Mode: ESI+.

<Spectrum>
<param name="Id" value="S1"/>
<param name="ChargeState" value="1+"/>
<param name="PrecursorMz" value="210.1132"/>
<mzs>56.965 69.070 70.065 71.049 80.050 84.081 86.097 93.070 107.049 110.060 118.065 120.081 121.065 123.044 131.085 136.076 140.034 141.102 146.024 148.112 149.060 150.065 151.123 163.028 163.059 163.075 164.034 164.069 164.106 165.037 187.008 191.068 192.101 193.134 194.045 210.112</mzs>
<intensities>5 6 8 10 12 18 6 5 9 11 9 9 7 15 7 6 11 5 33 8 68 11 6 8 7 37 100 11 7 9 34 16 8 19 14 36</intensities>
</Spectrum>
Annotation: Best ion formula, uncertain: C11H16NO3+. Retention time: 70 s.

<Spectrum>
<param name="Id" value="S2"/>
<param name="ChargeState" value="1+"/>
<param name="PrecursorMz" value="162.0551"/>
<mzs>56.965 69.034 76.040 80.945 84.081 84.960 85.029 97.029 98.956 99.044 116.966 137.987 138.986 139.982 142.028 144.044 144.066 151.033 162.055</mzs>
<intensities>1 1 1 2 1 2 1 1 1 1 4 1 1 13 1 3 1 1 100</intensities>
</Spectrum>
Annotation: Reads as magnesium adduct ion (MgC3H12N3OS+). (p = 0.56). Retention time: 71 s.

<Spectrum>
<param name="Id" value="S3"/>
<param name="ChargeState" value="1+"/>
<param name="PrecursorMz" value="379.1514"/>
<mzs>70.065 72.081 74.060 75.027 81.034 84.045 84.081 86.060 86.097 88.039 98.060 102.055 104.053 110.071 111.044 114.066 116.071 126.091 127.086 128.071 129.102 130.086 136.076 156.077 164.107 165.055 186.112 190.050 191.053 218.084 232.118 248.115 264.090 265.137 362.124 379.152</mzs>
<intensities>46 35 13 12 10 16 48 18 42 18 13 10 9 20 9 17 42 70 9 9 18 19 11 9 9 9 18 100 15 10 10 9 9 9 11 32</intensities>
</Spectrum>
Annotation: Precursor loses NH3 to 362.124. Low-mass fragments fit 116.071 C5H10NO2+, 102.055 C4H8NO2+, 88.039 C3H6NO2+, 86.097 C5H12N+, 86.060 C4H8NO+, 84.081 C5H10N+, 84.045 C4H6NO+, 74.060 C3H8NO+, 72.081 C4H10N+, 70.065 C4H8N+. Commonly read as 86.097 (leucine or isoleucine immonium), 84.081 (lysine or pipecolate immonium), 84.045 (glutamate or glutamine fragment), though other structures fit. Ranked ion formulas (unconfirmed): C15H27N2O7S+ (92% of fragment height). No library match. Retention time: 72 s.

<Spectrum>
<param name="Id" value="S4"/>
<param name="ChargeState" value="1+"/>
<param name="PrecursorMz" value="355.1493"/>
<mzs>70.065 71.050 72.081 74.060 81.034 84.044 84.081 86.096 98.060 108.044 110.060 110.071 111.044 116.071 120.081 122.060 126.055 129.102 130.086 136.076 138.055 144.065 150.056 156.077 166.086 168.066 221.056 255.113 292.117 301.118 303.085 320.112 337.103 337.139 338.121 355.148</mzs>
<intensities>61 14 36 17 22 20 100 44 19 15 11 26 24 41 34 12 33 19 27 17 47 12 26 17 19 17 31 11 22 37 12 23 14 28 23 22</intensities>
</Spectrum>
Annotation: Best ion formula, uncertain: C16H23N2O7+. Another ion of the same compound would help confirm this. (p = 0.64). Retention time: 73 s.
Peak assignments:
70.065: C4H8N+
71.050: C4H7O+
72.081: C4H10N+
74.060: C3H8NO+
81.034: C5H5O+
84.044: C4H6NO+
84.081: C5H10N+
86.096: C5H12N+
98.060: C5H8NO+
108.044: C6H6NO+
110.060: C6H8NO+
111.044: C6H7O2+
116.071: C5H10NO2+
120.081: C8H10N+
122.060: C7H8NO+
126.055: C6H8NO2+
129.102: C6H13N2O+
130.086: C6H12NO2+
136.076: C8H10NO+
138.055: C7H8NO2+
144.065: C6H10NO3+
150.056: C8H8NO2+
166.086: C9H12NO2+ loss of C7H11NO5
168.066: C8H10NO3+ loss of C8H13NO4
221.056: C10H9N2O4+ loss of C6H14O3
255.113: C15H15N2O2+ loss of CH8O5
292.117: C15H18NO5+ loss of CH5NO2
301.118: C16H17N2O4+ loss of 3 H2O
320.112: C16H18NO6+ loss of H2O + NH3
337.139: C16H21N2O6+ loss of H2O
355.148: C16H23N2O7+ (precursor)

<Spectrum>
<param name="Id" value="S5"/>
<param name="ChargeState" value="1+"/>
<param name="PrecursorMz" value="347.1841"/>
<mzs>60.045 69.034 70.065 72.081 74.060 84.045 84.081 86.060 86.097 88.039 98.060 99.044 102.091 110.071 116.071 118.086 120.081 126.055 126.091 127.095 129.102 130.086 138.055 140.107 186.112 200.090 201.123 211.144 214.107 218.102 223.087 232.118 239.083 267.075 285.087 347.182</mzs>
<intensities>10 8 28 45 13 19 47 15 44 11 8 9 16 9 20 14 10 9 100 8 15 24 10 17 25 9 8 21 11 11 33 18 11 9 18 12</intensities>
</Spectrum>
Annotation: Low-mass fragments fit 120.081 C8H10N+, 118.086 C5H12NO2+, 116.071 C5H10NO2+, 88.039 C3H6NO2+, 86.097 C5H12N+, 86.060 C4H8NO+, 84.081 C5H10N+, 84.045 C4H6NO+, 74.060 C3H8NO+, 72.081 C4H10N+, 70.065 C4H8N+, 60.045 C2H6NO+. Commonly read as 86.097 (leucine or isoleucine immonium), 84.081 (lysine or pipecolate immonium), 84.045 (glutamate or glutamine fragment), though other structures fit. No formula scored well. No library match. Retention time: 73 s.

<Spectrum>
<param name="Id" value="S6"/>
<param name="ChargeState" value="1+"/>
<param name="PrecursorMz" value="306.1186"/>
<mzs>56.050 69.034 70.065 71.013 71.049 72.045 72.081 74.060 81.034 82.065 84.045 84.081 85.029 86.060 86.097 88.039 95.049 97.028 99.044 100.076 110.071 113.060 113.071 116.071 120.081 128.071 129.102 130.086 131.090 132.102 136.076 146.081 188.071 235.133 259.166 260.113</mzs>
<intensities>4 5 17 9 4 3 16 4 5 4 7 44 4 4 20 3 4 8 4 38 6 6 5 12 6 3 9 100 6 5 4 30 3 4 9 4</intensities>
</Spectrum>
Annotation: Best ion formula, uncertain: C12H20NO8+. (p = 0.80). Retention time: 75 s.
Peak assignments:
69.034: C4H5O+
70.065: C4H8N+
71.013: C3H3O2+
71.049: C4H7O+
72.081: C4H10N+
81.034: C5H5O+
84.045: C4H6NO+
84.081: C5H10N+
86.060: C4H8NO+
86.097: C5H12N+
95.049: C6H7O+
97.028: C5H5O2+
99.044: C5H7O2+
100.076: C5H10NO+
113.060: C6H9O2+ loss of C6H11NO6
116.071: C5H10NO2+ loss of C7H10O6
120.081: C8H10N+ loss of C4H10O8
130.086: C6H12NO2+ loss of C6H8O6
132.102: C6H14NO2+ loss of C6H6O6
146.081: C6H12NO3+ loss of C6H8O5

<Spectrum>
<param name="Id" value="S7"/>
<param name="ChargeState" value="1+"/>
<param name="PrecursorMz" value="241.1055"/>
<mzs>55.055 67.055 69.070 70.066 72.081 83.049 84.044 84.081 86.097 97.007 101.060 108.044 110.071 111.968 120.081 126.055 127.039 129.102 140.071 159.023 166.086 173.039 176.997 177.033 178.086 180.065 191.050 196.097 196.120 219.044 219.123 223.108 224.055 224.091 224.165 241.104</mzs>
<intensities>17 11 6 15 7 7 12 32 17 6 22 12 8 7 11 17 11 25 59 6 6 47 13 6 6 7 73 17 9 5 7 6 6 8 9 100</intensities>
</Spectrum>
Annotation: Low-mass fragments fit 120.081 C8H10N+, 86.097 C5H12N+, 84.081 C5H10N+, 84.044 C4H6NO+, 72.081 C4H10N+, 70.066 C4H8N+, 69.070 C5H9+, 67.055 C5H7+, 55.055 C4H7+. Commonly read as 120.081 (phenylalanine immonium), 86.097 (leucine or isoleucine immonium), 84.081 (lysine or pipecolate immonium), though other structures fit. No formula scored well. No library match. Retention time: 75 s.

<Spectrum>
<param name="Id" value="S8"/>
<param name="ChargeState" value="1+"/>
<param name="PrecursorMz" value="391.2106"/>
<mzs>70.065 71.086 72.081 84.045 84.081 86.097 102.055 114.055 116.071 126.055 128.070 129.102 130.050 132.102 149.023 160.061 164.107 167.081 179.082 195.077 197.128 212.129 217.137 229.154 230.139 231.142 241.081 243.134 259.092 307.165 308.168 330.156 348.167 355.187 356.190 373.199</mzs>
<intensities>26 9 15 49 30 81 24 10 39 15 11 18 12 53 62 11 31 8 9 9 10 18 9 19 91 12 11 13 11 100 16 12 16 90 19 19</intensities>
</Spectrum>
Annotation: Precursor loses H2O to 373.199. Low-mass fragments fit 130.050 C5H8NO3+, 116.071 C5H10NO2+, 114.055 C5H8NO2+, 102.055 C4H8NO2+, 86.097 C5H12N+, 84.081 C5H10N+, 84.045 C4H6NO+, 72.081 C4H10N+, 71.086 C5H11+, 70.065 C4H8N+. Commonly read as 86.097 (leucine or isoleucine immonium), 84.081 (lysine or pipecolate immonium), 84.045 (glutamate or glutamine fragment), though other structures fit. No formula scored well. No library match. Retention time: 76 s.

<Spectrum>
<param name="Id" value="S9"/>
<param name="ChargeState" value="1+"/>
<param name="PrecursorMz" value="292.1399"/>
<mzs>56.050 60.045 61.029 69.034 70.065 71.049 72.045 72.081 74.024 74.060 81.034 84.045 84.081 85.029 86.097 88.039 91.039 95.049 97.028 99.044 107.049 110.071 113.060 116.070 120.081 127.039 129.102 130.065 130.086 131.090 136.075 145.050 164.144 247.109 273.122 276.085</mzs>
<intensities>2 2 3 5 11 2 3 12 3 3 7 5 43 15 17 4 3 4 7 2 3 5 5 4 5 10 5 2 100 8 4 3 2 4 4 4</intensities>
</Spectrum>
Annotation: Likely formula C12H21NO7 ([M+H]+, ion C12H22NO7+). (p = 0.85). Retention time: 77 s.
Peak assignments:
69.034: C4H5O+
70.065: C4H8N+
72.081: C4H10N+
81.034: C5H5O+
84.045: C4H6NO+
84.081: C5H10N+
85.029: C4H5O2+
86.097: C5H12N+
88.039: C3H6NO2+
97.028: C5H5O2+ loss of C7H17NO5
113.060: C6H9O2+ loss of C6H13NO5
116.070: C5H10NO2+ loss of C7H12O5
120.081: C8H10N+ loss of C4H12O7
127.039: C6H7O3+ loss of C6H15NO4
130.086: C6H12NO2+ loss of C6H10O5
136.075: C8H10NO+ loss of C4H12O6

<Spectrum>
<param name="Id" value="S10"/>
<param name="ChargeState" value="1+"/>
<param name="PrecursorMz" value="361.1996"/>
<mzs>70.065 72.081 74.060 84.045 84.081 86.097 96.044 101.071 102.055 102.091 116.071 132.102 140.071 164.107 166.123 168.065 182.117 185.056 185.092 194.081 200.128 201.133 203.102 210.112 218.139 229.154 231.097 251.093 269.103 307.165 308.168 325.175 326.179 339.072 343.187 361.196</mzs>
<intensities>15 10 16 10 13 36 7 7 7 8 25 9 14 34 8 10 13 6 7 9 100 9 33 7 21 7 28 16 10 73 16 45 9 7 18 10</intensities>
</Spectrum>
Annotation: Likely formula C16H28N2O7 ([M+H]+, ion C16H29N2O7+). (p = 0.78). Retention time: 78 s.
Peak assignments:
70.065: C4H8N+
72.081: C4H10N+
74.060: C3H8NO+
84.045: C4H6NO+
84.081: C5H10N+
86.097: C5H12N+
96.044: C5H6NO+
101.071: C4H9N2O+
102.055: C4H8NO2+
102.091: C5H12NO+
116.071: C5H10NO2+
132.102: C6H14NO2+
140.071: C7H10NO2+
164.107: C10H14NO+ loss of C6H15NO6
166.123: C10H16NO+ loss of C6H13NO6
168.065: C8H10NO3+ loss of C8H19NO4
182.117: C10H16NO2+ loss of C6H13NO5
185.056: C7H9N2O4+ loss of C9H20O3
185.092: C8H13N2O3+ loss of C8H16O4
194.081: C10H12NO3+ loss of C6H17NO4
200.128: C10H18NO3+ loss of C6H11NO4
203.102: C8H15N2O4+ loss of C8H14O3
210.112: C11H16NO3+ loss of C5H13NO4
218.139: C10H20NO4+ loss of C6H9NO3
229.154: C11H21N2O3+ loss of C5H8O4
231.097: C9H15N2O5+ loss of C7H14O2
251.093: C13H15O5+ loss of C3H14N2O2
269.103: C13H17O6+ loss of C3H12N2O
307.165: C16H23N2O4+ loss of 3 H2O
325.175: C16H25N2O5+ loss of 2 H2O
343.187: C16H27N2O6+ loss of H2O
361.196: C16H29N2O7+ (precursor)

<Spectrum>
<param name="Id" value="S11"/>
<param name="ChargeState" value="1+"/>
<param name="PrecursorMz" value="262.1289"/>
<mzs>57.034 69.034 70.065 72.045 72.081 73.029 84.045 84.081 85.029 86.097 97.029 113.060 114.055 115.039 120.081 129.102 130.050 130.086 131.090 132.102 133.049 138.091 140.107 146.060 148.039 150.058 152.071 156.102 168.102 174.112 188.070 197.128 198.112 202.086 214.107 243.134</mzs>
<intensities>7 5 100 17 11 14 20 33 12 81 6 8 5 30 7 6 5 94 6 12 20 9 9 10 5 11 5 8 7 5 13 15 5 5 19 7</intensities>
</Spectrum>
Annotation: Likely formula C11H19NO6 ([M+H]+, ion C11H20NO6+). (p = 0.81). Retention time: 79 s.
Peak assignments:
57.034: C3H5O+
69.034: C4H5O+ loss of C7H15NO5
70.065: C4H8N+ loss of C7H12O6
72.045: C3H6NO+ loss of C8H14O5
72.081: C4H10N+ loss of C7H10O6
73.029: C3H5O2+ loss of C8H15NO4
84.045: C4H6NO+ loss of C7H14O5
84.081: C5H10N+ loss of C6H10O6
85.029: C4H5O2+ loss of C7H15NO4
86.097: C5H12N+ loss of C6H8O6
97.029: C5H5O2+ loss of C6H15NO4
113.060: C6H9O2+ loss of C5H11NO4
114.055: C5H8NO2+ loss of C6H12O4
115.039: C5H7O3+ loss of C6H13NO3
120.081: C8H10N+ loss of C3H10O6
130.050: C5H8NO3+ loss of C6H12O3
130.086: C6H12NO2+ loss of C5H8O4
132.102: C6H14NO2+ loss of C5H6O4
133.049: C5H9O4+ loss of C6H11NO2
138.091: C8H12NO+ loss of C3H8O5
140.107: C8H14NO+ loss of C3H6O5
146.060: C9H8NO+ loss of C2H12O5
148.039: C8H6NO2+ loss of C3H14O4
152.071: C8H10NO2+ loss of C3H10O4
156.102: C8H14NO2+ loss of C3H6O4
168.102: C9H14NO2+ loss of C2H6O4
174.112: C8H16NO3+ loss of C3H4O3
198.112: C10H16NO3+ loss of CH2O2 + H2O
214.107: C10H16NO4+ loss of CH4O2

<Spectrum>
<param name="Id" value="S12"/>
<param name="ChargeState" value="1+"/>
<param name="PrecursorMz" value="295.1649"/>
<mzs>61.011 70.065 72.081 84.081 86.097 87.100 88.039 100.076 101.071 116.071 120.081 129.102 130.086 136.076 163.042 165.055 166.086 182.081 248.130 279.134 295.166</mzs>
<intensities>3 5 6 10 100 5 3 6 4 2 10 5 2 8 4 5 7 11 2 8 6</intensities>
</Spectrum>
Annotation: Likely H-Leu-Tyr-OH, CC(C)CC(N)C(=O)NC(Cc1ccc(O)cc1)C(=O)O or a close isomer (C15H22N2O4, [M+H]+). Class: Carboxylic acids and derivatives. (p = 0.80). Retention time: 81 s.
Peak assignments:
70.065: C4H8N+
72.081: C4H10N+
84.081: C5H10N+
86.097: C5H12N+
100.076: C5H10NO+ loss of C10H13NO3
120.081: C8H10N+ loss of C7H13NO4
129.102: C6H13N2O+ loss of C9H10O3
136.076: C8H10NO+ loss of C7H13NO3
165.055: C9H9O3+ loss of C6H14N2O
166.086: C9H12NO2+ loss of C6H11NO2
182.081: C9H12NO3+ loss of C6H11NO
279.134: C14H19N2O4+ loss of CH4
295.166: C15H23N2O4+ (precursor)
Candidates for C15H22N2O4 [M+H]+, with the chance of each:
H-Leu-Tyr-OH, CC(C)CC(N)C(=O)NC(Cc1ccc(O)cc1)C(=O)O (0.31)
Ile-Tyr, CCC(C)C(N)C(=O)NC(Cc1ccc(O)cc1)C(=O)O (0.09)
other (0.60)

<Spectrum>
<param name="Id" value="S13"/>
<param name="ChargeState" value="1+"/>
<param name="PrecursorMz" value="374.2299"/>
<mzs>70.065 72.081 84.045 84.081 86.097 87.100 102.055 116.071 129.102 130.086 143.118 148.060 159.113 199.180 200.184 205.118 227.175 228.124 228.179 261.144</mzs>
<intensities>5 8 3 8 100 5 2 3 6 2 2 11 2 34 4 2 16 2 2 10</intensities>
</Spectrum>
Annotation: [M+H]+ of C17H31N3O6; a weak lead is Ile-Ile-Glu, CCC(C)C(N)C(=O)NC(C(=O)NC(CCC(=O)O)C(=O)O)C(C)CC or something close to it. (p = 0.51). Retention time: 87 s.
Peak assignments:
70.065: C4H8N+
72.081: C4H10N+
84.081: C5H10N+
86.097: C5H12N+
129.102: C6H13N2O+
148.060: C5H10NO4+
199.180: C11H23N2O+ loss of C6H9NO5
227.175: C12H23N2O2+ loss of C5H9NO4
261.144: C11H21N2O5+ loss of C6H11NO
Candidates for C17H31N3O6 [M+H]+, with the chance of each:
Ile-Ile-Glu, CCC(C)C(N)C(=O)NC(C(=O)NC(CCC(=O)O)C(=O)O)C(C)CC (0.16)
Leu-Leu-Glu, CC(C)CC(N)C(=O)NC(CC(C)C)C(=O)NC(CCC(=O)O)C(=O)O (0.10)
Ile-Leu-Glu, CCC(C)C(N)C(=O)NC(CC(C)C)C(=O)NC(CCC(=O)O)C(=O)O (0.07)
Leu-Ile-Glu, CCC(C)C(NC(=O)C(N)CC(C)C)C(=O)NC(CCC(=O)O)C(=O)O (0.05)
other (0.62)

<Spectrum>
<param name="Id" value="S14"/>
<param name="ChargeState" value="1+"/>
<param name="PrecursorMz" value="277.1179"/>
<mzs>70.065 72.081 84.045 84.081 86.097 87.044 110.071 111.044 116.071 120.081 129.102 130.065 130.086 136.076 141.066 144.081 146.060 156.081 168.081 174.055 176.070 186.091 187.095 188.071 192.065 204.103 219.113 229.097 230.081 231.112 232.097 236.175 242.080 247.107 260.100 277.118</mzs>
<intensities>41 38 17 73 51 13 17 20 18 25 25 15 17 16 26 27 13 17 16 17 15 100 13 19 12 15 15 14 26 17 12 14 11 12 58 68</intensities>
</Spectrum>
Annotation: Likely formula C14H16N2O4 ([M+H]+, ion C14H17N2O4+). (p = 0.78). Retention time: 88 s.
Peak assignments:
70.065: C4H8N+
72.081: C4H10N+
84.045: C4H6NO+ loss of C10H11NO3
84.081: C5H10N+ loss of C9H7NO4
86.097: C5H12N+ loss of C9H5NO4
87.044: C4H7O2+ loss of C10H10N2O2
111.044: C6H7O2+ loss of C8H10N2O2
116.071: C5H10NO2+ loss of C9H7NO2
120.081: C8H10N+ loss of C6H7NO4
129.102: C6H13N2O+ loss of C8H4O3
130.065: C9H8N+ loss of C5H9NO4
130.086: C6H12NO2+ loss of C8H5NO2
136.076: C8H10NO+ loss of C6H7NO3
141.066: C6H9N2O2+ loss of C8H8O2
144.081: C10H10N+ loss of C4H7NO4
146.060: C9H8NO+ loss of C5H9NO3
156.081: C11H10N+ loss of C3H7NO4
168.081: C12H10N+ loss of C2H7NO4
174.055: C10H8NO2+ loss of C4H9NO2
176.070: C10H10NO2+ loss of C4H7NO2
186.091: C12H12NO+ loss of C2H5NO3
188.071: C11H10NO2+ loss of C3H7NO2
192.065: C10H10NO3+ loss of C4H7NO
204.103: C12H14NO2+ loss of C2H3NO2
219.113: C12H15N2O2+ loss of C2H2O2
229.097: C13H13N2O2+ loss of CH4O2
230.081: C13H12NO3+ loss of CH5NO
231.112: C13H15N2O2+ loss of CH2O2
232.097: C13H14NO3+ loss of CH3NO
242.080: C14H12NO3+ loss of H2O + NH3
247.107: C13H15N2O3+ loss of CH2O
277.118: C14H17N2O4+ (precursor)

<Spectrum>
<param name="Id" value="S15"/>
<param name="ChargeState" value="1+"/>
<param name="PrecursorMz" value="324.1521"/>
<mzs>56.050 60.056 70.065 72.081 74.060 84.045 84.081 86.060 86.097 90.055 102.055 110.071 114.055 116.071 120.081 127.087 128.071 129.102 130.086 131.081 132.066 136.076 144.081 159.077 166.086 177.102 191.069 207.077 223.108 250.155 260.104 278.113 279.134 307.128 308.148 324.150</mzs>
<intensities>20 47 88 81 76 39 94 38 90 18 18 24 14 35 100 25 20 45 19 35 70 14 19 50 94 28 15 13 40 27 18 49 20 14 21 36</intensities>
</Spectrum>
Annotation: Low-mass fragments fit 144.081 C10H10N+, 132.066 C5H10NO3+, 131.081 C5H11N2O2+, 120.081 C8H10N+, 116.071 C5H10NO2+, 114.055 C5H8NO2+, 102.055 C4H8NO2+, 90.055 C3H8NO2+, 86.097 C5H12N+, 86.060 C4H8NO+, 84.081 C5H10N+, 84.045 C4H6NO+, 74.060 C3H8NO+, 72.081 C4H10N+, 70.065 C4H8N+, 56.050 C3H6N+. Commonly read as 120.081 (phenylalanine immonium), 86.097 (leucine or isoleucine immonium), 84.081 (lysine or pipecolate immonium), though other structures fit. Ranked ion formulas (unconfirmed): C13H23N3NaO5+ (100% of fragment height); C10H22N5O7+ (87% of fragment height). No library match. Retention time: 88 s.

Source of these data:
Sample origin: Mus musculus
Instrument: Q Exactive
Study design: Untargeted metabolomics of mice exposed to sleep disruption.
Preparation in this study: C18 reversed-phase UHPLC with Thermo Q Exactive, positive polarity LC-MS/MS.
Sample: strain: C57BL/6N; method: C18 reversed-phase UHPLC, positive mode, Q Exactive; treatment: sleep disruption (group not specified)
Data set: ONR MouseStudy
